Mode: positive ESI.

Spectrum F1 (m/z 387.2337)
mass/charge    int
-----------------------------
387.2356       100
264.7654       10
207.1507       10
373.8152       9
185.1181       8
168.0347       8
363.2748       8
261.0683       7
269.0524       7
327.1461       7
Tentative composition C18H36NaO7+. This ion alone may not settle the call. Observed at 5.1 min.

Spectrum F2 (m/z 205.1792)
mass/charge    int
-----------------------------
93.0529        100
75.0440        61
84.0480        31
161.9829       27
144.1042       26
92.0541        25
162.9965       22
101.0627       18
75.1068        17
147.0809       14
Tentative composition C11H25O3+. Much of the strong signal is not assigned to this ion. Observed at 4.6 min.

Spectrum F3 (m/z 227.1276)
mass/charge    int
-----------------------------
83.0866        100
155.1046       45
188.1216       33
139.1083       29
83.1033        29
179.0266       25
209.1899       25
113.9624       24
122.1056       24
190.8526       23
Tentative composition C12H19O4+. This scan alone may not settle the call. Much of the strong signal is not assigned to this ion. Observed at 5.3 min.

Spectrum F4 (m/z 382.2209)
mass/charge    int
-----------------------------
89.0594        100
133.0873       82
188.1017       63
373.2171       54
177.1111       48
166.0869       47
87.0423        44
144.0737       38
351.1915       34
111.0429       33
By mass alone: 89.0594 C4H9O2+. Commonly read as 89.0594 (polyethylene glycol unit), though other structures fit. Observed at 3.2 min.

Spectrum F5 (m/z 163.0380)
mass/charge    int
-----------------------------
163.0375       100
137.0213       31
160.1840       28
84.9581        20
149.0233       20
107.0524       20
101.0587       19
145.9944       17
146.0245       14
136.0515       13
Tentative composition C9H7O3+. This scan alone may not settle the call. Observed at 4.6 min.

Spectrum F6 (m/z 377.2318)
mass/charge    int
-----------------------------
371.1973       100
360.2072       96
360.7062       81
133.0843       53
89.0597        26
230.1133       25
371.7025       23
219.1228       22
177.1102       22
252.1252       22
Neutral losses: NH3 to 360.2072. By mass alone: 89.0597 C4H9O2+. Commonly read as 89.0597 (polyethylene glycol unit), though other structures fit. Observed at 3.1 min.

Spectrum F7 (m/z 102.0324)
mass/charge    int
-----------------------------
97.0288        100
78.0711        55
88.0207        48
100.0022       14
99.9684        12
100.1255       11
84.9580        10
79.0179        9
Not annotated. Observed at 3.9 min.

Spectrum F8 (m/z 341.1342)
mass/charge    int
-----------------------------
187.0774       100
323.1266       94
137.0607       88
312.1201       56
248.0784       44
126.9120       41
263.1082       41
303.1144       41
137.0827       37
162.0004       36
Ranked ion formulas (unconfirmed): C16H25N2O2S2+ 0.09. Observed at 3.8 min.

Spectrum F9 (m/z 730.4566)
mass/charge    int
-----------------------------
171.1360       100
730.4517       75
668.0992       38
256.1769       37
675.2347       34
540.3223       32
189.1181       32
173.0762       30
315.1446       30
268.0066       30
Tentative composition C34H68NO15+. This scan alone may not settle the call. Much of the strong signal is not assigned to this ion. Observed at 5.2 min.

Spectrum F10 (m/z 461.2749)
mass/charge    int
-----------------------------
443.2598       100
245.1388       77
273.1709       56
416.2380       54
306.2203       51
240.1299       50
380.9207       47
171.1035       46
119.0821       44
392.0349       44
Unknown. Observed at 5.3 min.

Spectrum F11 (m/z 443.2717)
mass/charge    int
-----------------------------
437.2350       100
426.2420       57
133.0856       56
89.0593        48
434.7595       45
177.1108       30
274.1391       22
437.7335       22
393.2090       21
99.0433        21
Neutral losses: NH3 to 426.2420. By mass alone: 89.0593 C4H9O2+. Commonly read as 89.0593 (polyethylene glycol unit), though other structures fit. Observed at 3.3 min.

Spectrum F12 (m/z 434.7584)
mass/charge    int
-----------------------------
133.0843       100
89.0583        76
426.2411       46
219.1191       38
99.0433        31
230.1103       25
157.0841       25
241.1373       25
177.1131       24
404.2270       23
By mass alone: 89.0583 C4H9O2+. Commonly read as 89.0583 (polyethylene glycol unit), though other structures fit. Observed at 3.3 min.

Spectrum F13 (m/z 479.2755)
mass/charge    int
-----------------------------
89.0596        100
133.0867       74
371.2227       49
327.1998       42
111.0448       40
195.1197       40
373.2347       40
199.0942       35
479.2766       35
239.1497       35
By mass alone: 89.0596 C4H9O2+. Commonly read as 89.0596 (polyethylene glycol unit), though other structures fit. Observed at 3.2 min.

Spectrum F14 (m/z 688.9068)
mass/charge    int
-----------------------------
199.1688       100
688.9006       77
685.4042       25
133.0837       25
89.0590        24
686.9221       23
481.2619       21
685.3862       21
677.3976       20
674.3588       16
By mass alone: 89.0590 C4H9O2+. Commonly read as 89.0590 (polyethylene glycol unit), though other structures fit. Observed at 5.4 min.

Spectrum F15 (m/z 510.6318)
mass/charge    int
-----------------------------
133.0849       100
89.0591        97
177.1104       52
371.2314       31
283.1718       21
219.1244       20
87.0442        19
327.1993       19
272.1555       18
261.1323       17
By mass alone: 89.0591 C4H9O2+, 87.0442 C4H7O2+. Commonly read as 89.0591 (polyethylene glycol unit), though other structures fit. Observed at 3.7 min.

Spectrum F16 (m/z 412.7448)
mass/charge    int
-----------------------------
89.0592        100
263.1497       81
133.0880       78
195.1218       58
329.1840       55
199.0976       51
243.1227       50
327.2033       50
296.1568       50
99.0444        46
By mass alone: 89.0592 C4H9O2+. Commonly read as 89.0592 (polyethylene glycol unit), though other structures fit. Observed at 3.3 min.

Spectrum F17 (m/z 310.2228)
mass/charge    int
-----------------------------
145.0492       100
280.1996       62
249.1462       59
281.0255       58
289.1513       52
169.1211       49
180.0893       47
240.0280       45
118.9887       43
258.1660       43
Tentative composition C14H32NO6+. This scan alone may not settle the call. Much of the strong signal is not assigned to this ion. Observed at 4.0 min.

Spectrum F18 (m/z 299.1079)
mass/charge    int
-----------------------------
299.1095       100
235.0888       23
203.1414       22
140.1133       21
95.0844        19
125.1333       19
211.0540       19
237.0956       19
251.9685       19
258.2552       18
Tentative composition C12H20NaO7+. This ion alone may not settle the call. Much of the strong signal is not assigned to this ion. Observed at 3.9 min.

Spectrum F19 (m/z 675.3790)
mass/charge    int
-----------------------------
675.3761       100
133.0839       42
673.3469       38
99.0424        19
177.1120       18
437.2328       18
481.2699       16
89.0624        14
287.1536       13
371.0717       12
Tentative composition C30H59O16+. This ion alone may not settle the call. Observed at 3.1 min.

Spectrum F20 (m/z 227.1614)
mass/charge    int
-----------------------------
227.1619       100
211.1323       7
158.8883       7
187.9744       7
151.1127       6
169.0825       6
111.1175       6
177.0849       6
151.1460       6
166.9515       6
Tentative composition C11H24NaO3+. This ion alone may not settle the call. Observed at 4.6 min.

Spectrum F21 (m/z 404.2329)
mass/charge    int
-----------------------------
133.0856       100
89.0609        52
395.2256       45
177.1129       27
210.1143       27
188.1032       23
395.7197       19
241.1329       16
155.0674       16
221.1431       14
By mass alone: 89.0609 C4H9O2+. Commonly read as 89.0609 (polyethylene glycol unit), though other structures fit. Observed at 3.3 min.

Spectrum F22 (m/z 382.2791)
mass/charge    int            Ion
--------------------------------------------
171.1371       100            C10H19O2+
172.1419       19
365.2487       18
233.0848       14
380.2535       14
230.8806       11
382.2821       11             precursor
331.2035       10
314.9329       9
321.1831       9
C18H40NO7+; most likely C18H36O7 as [M+NH4]+. No structure assigned. This scan alone may not settle the call. Observed at 5.0 min.
Structure candidates for C18H36O7 [M+NH4]+, most likely first: CCCCCCCC(=O)OCCOCCOCCOCCOCCO 0.42; none of these 0.58

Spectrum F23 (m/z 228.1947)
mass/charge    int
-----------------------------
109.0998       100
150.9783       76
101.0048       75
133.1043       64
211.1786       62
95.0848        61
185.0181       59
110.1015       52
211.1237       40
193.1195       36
Tentative composition C13H26NO2+. This scan alone may not settle the call. Observed at 4.6 min.

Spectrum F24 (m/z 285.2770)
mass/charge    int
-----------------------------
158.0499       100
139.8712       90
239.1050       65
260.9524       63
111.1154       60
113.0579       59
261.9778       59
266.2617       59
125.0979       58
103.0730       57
Tentative composition C18H37O2+. This scan alone may not settle the call. Much of the strong signal is not assigned to this ion. Observed at 4.5 min.

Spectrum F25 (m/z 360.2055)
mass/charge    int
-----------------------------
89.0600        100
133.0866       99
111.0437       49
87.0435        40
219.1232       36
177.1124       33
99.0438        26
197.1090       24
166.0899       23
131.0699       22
By mass alone: 89.0600 C4H9O2+, 87.0435 C4H7O2+. Commonly read as 89.0600 (polyethylene glycol unit), though other structures fit. Observed at 3.1 min.

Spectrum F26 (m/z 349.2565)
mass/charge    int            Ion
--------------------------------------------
85.0294        100            C4H5O2+
145.0487       37             C6H9O4+
127.0400       17             C6H7O3+
193.0061       17
91.0364        17
259.1989       17
92.0388        16
234.1360       16
163.0588       15             C6H11O5+
109.0288       15             C6H5O2+
Tentative composition C18H37O6+. This scan alone may not settle the call. Observed at 5.4 min.
Structure candidates for C18H36O6 [M+H]+, most likely first: Lauryl glucoside, CCCCCCCCCCCCOC1OC(CO)C(O)C(O)C1O 0.23; 2-dodecan-2-yloxy-6-(hydroxymethyl)oxane-3,4,5-triol, CCCCCCCCCCC(C)OC1OC(CO)C(O)C(O)C1O 0.12; 3-dodecoxy-6-(hydroxymethyl)oxane-2,4,5-triol, CCCCCCCCCCCCOC1C(O)OC(CO)C(O)C1O 0.03; 2-[(1R)-1,2-dihydroxyethyl]-5-dodecoxyoxolane-3,4-diol, CCCCCCCCCCCCOC1OC(C(O)CO)C(O)C1O 0.03; none of these 0.59

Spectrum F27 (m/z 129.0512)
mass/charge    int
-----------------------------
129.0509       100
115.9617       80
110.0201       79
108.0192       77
Tentative composition C4H10NaO3+. Possibly formed in the source. Observed at 4.8 min.

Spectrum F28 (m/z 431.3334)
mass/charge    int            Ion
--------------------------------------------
227.1620       100
228.1632       45
227.2252       14
257.0081       12
99.0445        11             C5H7O2+
369.1943       11
138.1393       11
146.8857       10
395.2494       10
213.1243       9
Tentative composition C22H48NaO6+. This ion alone may not settle the call. Observed at 4.6 min.

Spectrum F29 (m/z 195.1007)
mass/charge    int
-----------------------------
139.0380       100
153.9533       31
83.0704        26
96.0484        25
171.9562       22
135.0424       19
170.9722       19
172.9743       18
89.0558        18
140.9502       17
Composition C11H15O3+; not identified further. This scan alone may not settle the call. Much of the strong signal is not assigned to this ion. Observed at 4.8 min.

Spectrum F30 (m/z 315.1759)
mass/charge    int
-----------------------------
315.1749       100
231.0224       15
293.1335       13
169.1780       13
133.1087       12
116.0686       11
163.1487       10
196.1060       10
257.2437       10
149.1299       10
Tentative composition C14H28NaO6+. This ion alone may not settle the call. Observed at 4.0 min.

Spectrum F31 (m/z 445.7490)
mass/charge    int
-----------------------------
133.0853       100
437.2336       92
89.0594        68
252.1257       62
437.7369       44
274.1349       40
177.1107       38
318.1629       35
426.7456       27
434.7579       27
By mass alone: 89.0594 C4H9O2+. Commonly read as 89.0594 (polyethylene glycol unit), though other structures fit. Observed at 3.3 min.

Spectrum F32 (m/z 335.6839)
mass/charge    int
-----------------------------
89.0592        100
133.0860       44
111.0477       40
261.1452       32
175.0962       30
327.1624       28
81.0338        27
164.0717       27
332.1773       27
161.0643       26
By mass alone: 89.0592 C4H9O2+. Commonly read as 89.0592 (polyethylene glycol unit), though other structures fit. Observed at 3.0 min.

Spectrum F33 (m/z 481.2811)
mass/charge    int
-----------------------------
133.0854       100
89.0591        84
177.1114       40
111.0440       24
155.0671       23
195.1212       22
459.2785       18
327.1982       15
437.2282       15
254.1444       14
By mass alone: 89.0591 C4H9O2+. Commonly read as 89.0591 (polyethylene glycol unit), though other structures fit. Observed at 3.6 min.

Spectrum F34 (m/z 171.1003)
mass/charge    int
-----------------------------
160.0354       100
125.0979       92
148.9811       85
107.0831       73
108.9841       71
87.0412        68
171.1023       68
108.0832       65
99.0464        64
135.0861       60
Tentative composition C9H15O3+. This scan alone may not settle the call. Much of the strong signal is not assigned to this ion. Observed at 4.2 min.

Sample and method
Sample origin: Homo sapiens
MS platform: maXis
Study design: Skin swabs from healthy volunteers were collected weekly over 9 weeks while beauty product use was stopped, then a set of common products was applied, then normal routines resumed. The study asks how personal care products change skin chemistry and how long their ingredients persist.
Sample: clinical group: healthy; material: skin swab, Arm; time: week 0; treatment: personal products before study; method: C18 positive ESI, maXis Q-TOF
Project: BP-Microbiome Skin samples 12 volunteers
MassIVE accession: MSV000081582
